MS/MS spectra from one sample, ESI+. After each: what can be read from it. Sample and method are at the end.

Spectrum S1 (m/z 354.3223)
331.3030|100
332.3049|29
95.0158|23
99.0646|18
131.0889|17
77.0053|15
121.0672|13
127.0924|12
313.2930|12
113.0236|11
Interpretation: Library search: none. Formula: undetermined. By mass alone: 113.0236 C5H5O3+. Observed at 7.3 min.

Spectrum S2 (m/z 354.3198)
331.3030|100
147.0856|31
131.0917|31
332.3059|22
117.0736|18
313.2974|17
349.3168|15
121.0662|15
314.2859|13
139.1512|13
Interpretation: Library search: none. Formula: undetermined. Observed at 7.3 min.

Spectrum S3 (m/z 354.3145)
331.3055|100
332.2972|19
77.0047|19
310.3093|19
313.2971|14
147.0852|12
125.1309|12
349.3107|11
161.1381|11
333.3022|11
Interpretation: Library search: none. Formula: undetermined. Observed at 7.3 min.

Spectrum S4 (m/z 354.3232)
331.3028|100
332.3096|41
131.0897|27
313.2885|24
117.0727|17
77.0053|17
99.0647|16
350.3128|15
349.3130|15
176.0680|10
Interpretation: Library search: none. Formula: undetermined. Observed at 7.5 min.

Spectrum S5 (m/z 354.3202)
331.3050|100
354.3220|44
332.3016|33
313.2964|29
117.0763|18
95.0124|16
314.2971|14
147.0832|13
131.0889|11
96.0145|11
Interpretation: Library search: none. Formula: undetermined. By mass alone: 95.0124 C5H3O2+. Observed at 7.6 min.

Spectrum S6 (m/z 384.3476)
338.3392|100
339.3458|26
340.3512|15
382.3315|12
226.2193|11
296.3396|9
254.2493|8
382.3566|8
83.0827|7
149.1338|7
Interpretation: C23H46NO3+; most likely C23H45NO3 as [M+H]+. No structure assigned. Observed at 7.8 min.
Structure candidates for C23H45NO3 [M+H]+, most likely first: 2-amino-8-oxotricosanoic acid, CCCCCCCCCCCCCCCC(=O)CCCCCC(N)C(=O)O 15%; not listed 85%
Peak assignments: m/z 338.3392 C22H44NO+ (loss of CH2O2)

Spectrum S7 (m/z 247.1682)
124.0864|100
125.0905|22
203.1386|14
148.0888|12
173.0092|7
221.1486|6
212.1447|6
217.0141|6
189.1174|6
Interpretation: Best ion formula, uncertain: C12H19N6+. A better scan would help confirm this. Observed at 7.8 min.
Peak assignments: m/z 124.0864 C6H10N3+ (loss of C6H9N3)

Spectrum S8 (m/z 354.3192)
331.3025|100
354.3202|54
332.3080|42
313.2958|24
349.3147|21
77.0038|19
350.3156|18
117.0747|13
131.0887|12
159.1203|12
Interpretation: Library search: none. Formula: undetermined. Observed at 8.0 min.

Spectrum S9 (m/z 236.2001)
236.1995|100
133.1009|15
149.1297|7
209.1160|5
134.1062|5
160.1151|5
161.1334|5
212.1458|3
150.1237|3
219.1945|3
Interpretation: Best ion formula, uncertain: C15H26NO+. Observed at 8.1 min.

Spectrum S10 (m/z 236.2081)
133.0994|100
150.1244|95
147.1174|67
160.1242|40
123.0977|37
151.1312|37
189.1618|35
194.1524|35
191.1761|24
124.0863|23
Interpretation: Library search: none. Formula: undetermined. Observed at 8.2 min.

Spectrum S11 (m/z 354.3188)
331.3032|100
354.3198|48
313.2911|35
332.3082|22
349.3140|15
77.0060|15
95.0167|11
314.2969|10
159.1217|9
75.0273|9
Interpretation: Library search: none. Formula: undetermined. Observed at 8.3 min.

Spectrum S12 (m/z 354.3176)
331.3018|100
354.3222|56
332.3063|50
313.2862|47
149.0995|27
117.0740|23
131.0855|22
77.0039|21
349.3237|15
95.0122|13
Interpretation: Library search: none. Formula: undetermined. By mass alone: 131.0855 C10H11+, 95.0122 C5H3O2+. Observed at 8.3 min.

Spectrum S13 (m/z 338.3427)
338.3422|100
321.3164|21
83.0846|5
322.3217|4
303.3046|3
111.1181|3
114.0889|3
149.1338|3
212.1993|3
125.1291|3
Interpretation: Likely the lipid FA 22:1 amide (C22H43NO, [M+H]+). Observed at 8.4 min.

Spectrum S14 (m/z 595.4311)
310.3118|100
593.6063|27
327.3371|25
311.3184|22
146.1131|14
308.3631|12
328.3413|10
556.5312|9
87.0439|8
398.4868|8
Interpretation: Best ion formula, uncertain: C36H60NaO5+. Another ion of the same compound would help confirm this. Some main peaks are unassigned, so the spectrum may be mixed. Observed at 8.6 min.

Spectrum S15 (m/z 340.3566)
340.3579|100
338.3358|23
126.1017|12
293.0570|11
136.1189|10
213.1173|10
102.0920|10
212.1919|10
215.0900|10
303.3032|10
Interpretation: Best ion formula, uncertain: C22H46NO+. A better scan would help confirm this. Observed at 9.0 min.

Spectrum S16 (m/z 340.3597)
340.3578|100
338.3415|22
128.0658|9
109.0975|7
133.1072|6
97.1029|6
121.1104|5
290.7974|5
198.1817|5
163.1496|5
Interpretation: Best ion formula, uncertain: C22H46NO+. A better scan would help confirm this. Observed at 9.0 min.

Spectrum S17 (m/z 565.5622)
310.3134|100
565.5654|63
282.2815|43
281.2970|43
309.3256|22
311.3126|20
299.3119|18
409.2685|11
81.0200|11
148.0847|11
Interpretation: Best ion formula, uncertain: C36H73N2O2+. A better scan would help confirm this. Observed at 9.0 min.

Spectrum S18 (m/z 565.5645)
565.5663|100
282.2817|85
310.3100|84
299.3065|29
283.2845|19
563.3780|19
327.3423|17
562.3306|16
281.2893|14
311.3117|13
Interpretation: Best ion formula, uncertain: C36H73N2O2+. Observed at 9.1 min.

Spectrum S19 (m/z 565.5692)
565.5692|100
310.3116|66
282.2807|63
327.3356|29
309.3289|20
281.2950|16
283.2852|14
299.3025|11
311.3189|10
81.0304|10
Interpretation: [M+H]+ of C36H72N2O2; probably N-[2-(hexadecanoylamino)ethyl]octadecanamide, CCCCCCCCCCCCCCCCCC(=O)NCCNC(=O)CCCCCCCCCCCCCCC or a near isomer. Class: Fatty Acyls. A better scan would help confirm this. Observed at 9.1 min.
Structure candidates for C36H72N2O2 [M+H]+, most likely first: N-[2-(hexadecanoylamino)ethyl]octadecanamide, CCCCCCCCCCCCCCCCCC(=O)NCCNC(=O)CCCCCCCCCCCCCCC 74%; not listed 26%
Peak assignments: m/z 281.2950 C18H37N2+; m/z 310.3116 C20H40NO+; m/z 327.3356 C20H43N2O+; m/z 565.5692 C36H73N2O2+ precursor

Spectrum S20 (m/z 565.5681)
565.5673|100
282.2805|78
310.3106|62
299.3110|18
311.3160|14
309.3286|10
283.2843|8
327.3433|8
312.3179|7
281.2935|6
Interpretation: Ion formula C36H73N2O2+; adduct and structure open. A better scan would help confirm this. Observed at 9.1 min.

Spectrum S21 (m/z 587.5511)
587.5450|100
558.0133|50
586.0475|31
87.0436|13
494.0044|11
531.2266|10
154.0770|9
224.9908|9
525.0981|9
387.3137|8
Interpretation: Ion formula C36H72N2NaO2+; adduct and structure open. Another ion of the same compound would help confirm this. Observed at 9.1 min.

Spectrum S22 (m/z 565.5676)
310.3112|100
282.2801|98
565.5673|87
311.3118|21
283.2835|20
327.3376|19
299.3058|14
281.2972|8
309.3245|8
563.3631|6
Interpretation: [M+H]+ of C36H72N2O2; probably N-[2-(hexadecanoylamino)ethyl]octadecanamide, CCCCCCCCCCCCCCCCCC(=O)NCCNC(=O)CCCCCCCCCCCCCCC or a near isomer. Observed at 9.1 min.
Structure candidates for C36H72N2O2 [M+H]+, most likely first: N-[2-(hexadecanoylamino)ethyl]octadecanamide, CCCCCCCCCCCCCCCCCC(=O)NCCNC(=O)CCCCCCCCCCCCCCC 72%; not listed 28%
Peak assignments: m/z 282.2801 C18H36NO+; m/z 299.3058 C18H39N2O+; m/z 309.3245 C20H41N2+; m/z 310.3112 C20H40NO+; m/z 327.3376 C20H43N2O+; m/z 565.5673 C36H73N2O2+ precursor

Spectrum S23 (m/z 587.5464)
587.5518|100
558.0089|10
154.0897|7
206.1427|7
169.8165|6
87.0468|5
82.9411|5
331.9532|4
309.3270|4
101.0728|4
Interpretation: Ion formula C36H72N2NaO2+; adduct and structure open. Another ion of the same compound would help confirm this. Observed at 9.1 min.

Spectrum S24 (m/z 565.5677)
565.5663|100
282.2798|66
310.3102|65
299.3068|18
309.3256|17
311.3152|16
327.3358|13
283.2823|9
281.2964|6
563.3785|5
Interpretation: [M+H]+ of C36H72N2O2; probably N-[2-(hexadecanoylamino)ethyl]octadecanamide, CCCCCCCCCCCCCCCCCC(=O)NCCNC(=O)CCCCCCCCCCCCCCC or a near isomer. Observed at 9.1 min.
Structure candidates for C36H72N2O2 [M+H]+, most likely first: N-[2-(hexadecanoylamino)ethyl]octadecanamide, CCCCCCCCCCCCCCCCCC(=O)NCCNC(=O)CCCCCCCCCCCCCCC 72%; not listed 28%
Peak assignments: m/z 282.2798 C18H36NO+; m/z 299.3068 C18H39N2O+; m/z 309.3256 C20H41N2+; m/z 310.3102 C20H40NO+; m/z 327.3358 C20H43N2O+; m/z 565.5663 C36H73N2O2+ precursor

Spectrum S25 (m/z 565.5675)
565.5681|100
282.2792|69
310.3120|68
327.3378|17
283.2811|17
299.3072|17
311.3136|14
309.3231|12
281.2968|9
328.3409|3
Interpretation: Ion formula C36H73N2O2+; adduct and structure open. A better scan would help confirm this. Observed at 9.1 min.

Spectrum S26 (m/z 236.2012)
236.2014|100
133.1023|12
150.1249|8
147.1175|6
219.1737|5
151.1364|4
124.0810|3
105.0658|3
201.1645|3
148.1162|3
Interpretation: Ion formula C15H26NO+; adduct and structure open. Observed at 9.4 min.

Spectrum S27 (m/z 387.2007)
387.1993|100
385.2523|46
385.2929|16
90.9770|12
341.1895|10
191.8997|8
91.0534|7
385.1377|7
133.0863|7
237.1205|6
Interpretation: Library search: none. Formula: undetermined. By mass alone: 133.0863 C6H13O3+, 91.0534 C7H7+. Commonly read as 133.0863 (polyethylene glycol unit), 91.0534 (benzyl or tropylium), though other structures fit. Observed at 9.6 min.

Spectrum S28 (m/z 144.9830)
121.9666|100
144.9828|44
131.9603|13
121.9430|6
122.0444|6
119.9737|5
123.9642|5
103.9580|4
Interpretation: Reads as chromium adduct ion (CrC2H7NO3+). Observed at 9.6 min.

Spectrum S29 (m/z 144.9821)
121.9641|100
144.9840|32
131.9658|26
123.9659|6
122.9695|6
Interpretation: Likely inorganic or metal-containing ion. Observed at 9.7 min.

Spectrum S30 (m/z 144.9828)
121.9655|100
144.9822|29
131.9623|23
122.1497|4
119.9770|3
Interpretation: Best ion formula, uncertain: C5H2N2NaS+. A better scan would help confirm this. Some main peaks are unassigned, so the spectrum may be mixed. Observed at 9.8 min.

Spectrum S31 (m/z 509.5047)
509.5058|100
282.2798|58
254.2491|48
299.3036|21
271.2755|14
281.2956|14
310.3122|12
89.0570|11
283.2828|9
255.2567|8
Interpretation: Best ion formula, uncertain: C32H65N2O2+. A better scan would help confirm this. Observed at 9.8 min.
Structure candidates for C32H64N2O2 [M+H]+, most likely first: N-[2-(tetradecanoylamino)ethyl]hexadecanamide, CCCCCCCCCCCCCCCC(=O)NCCNC(=O)CCCCCCCCCCCCC 11%; N-[4-(tetradecanoylamino)butyl]tetradecanamide, CCCCCCCCCCCCCC(=O)NCCCCNC(=O)CCCCCCCCCCCCC 3%; not listed 86%
Peak assignments: m/z 271.2755 C16H35N2O+; m/z 281.2956 C18H37N2+; m/z 282.2798 C18H36NO+; m/z 299.3036 C18H39N2O+; m/z 509.5058 C32H65N2O2+ precursor

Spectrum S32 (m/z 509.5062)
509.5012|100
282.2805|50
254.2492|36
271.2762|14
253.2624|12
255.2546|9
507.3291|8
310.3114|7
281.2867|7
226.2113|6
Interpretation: Best ion formula, uncertain: C32H65N2O2+. A better scan would help confirm this. Observed at 9.8 min.

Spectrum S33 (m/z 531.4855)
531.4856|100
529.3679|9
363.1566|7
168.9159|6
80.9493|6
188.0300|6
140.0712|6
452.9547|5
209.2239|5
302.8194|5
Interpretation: Ion formula C32H64N2NaO2+; adduct and structure open. Another ion of the same compound would help confirm this. Observed at 9.8 min.

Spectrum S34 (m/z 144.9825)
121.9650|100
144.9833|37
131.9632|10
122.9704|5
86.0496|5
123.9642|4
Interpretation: Likely inorganic or metal-containing ion. Observed at 9.8 min.

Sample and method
MS platform: maXis
Study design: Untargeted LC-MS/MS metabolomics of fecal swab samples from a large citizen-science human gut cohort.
Run type: blank
Title: AmericanGut3K dataset
